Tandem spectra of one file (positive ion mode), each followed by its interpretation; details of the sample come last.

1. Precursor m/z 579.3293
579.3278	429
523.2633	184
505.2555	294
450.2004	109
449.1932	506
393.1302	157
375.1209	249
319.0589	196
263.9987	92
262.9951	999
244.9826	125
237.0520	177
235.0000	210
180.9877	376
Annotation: Tentative composition C28H52O10P+. (p = 0.67). Observed at 5.3 min.
Peaks:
- m/z 180.9877 C4H6O6P+
- m/z 244.9826 C8H6O7P+
- m/z 393.1302 C16H26O9P+ (loss of C12H26O)
- m/z 449.1932 C20H34O9P+ (loss of C8H18O)
- m/z 505.2555 C24H42O9P+ (loss of C4H10O)
- m/z 523.2633 C24H44O10P+ (loss of C4H8)
- m/z 579.3278 C28H52O10P+ (precursor)

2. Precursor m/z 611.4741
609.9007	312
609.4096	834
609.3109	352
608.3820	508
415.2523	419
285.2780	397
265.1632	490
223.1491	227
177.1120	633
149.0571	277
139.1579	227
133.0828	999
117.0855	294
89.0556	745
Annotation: Tentative composition C32H67O10+. Some main peaks are unassigned, so the spectrum may be mixed. Observed at 5.3 min.

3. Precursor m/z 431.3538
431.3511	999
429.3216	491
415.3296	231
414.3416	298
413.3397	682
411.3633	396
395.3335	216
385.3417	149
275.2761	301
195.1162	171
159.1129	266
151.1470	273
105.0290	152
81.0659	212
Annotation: Tentative composition C28H47O3+. Some main peaks are unassigned, so the spectrum may be mixed. Observed at 5.4 min.

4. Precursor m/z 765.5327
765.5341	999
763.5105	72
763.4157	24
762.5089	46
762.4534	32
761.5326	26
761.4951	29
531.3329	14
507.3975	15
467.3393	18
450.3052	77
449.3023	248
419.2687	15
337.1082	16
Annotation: Tentative composition C42H79NaO8P+. Another ion of the same compound would help confirm this. Observed at 5.2 min.

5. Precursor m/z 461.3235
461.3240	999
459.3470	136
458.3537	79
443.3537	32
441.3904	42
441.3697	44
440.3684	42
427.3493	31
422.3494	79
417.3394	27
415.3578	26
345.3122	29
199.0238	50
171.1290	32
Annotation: Tentative composition C28H45O5+. A better scan would help confirm this. Observed at 5.3 min.

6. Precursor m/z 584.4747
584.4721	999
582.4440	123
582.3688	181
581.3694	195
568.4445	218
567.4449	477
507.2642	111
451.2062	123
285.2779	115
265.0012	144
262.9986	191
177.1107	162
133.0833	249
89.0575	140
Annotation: Tentative composition C30H66NO9+. Observed at 5.3 min.

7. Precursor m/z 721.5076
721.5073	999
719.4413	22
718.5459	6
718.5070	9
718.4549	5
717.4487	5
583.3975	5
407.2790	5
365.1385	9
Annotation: Tentative composition C36H74NaO12+. Another ion of the same compound would help confirm this. Observed at 5.2 min.

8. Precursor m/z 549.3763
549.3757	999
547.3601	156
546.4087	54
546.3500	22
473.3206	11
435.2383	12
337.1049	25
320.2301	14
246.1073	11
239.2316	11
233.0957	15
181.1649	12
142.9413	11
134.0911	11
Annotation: Tentative composition C32H53O7+. A better scan would help confirm this. Observed at 5.3 min.

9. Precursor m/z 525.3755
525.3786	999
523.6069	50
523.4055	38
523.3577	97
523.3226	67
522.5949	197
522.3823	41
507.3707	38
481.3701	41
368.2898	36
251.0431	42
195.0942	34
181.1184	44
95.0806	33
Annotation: Tentative composition C28H54NaO7+. A better scan would help confirm this. Observed at 5.4 min.

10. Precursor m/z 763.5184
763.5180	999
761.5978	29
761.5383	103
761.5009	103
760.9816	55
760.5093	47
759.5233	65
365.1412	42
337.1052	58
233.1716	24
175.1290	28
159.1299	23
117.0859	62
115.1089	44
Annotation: Composition C42H77NaO8P+; not identified further. Another ion of the same compound would help confirm this. Observed at 5.4 min.

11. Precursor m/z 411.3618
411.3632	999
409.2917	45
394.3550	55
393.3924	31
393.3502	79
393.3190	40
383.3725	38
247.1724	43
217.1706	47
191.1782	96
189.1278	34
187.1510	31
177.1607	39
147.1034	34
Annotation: Tentative composition C29H47O+. Observed at 5.3 min.

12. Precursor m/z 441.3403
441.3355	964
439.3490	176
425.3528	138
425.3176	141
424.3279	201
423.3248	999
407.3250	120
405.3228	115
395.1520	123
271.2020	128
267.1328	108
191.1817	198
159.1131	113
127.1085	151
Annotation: Tentative composition C29H45O3+. A better scan would help confirm this. Observed at 5.4 min.

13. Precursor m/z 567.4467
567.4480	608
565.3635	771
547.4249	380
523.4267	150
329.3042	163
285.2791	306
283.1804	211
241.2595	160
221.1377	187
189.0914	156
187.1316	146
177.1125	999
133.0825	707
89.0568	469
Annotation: Tentative composition C30H63O9+. Observed at 5.3 min.

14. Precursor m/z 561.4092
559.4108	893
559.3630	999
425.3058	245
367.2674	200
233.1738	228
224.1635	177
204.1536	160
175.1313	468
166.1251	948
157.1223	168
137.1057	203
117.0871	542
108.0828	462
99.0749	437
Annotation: Tentative composition C34H57O6+. A better scan would help confirm this. Some main peaks are unassigned, so the spectrum may be mixed. Observed at 5.3 min.

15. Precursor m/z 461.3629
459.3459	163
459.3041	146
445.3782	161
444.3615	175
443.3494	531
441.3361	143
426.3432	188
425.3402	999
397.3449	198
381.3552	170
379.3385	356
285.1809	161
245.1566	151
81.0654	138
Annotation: Composition C29H49O4+; not identified further. Observed at 5.2 min.

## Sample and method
Organism: Homo sapiens
Mass spectrometer: maXis
Clinical group: healthy
Material: skin
Study: DrugMetabolism
MassIVE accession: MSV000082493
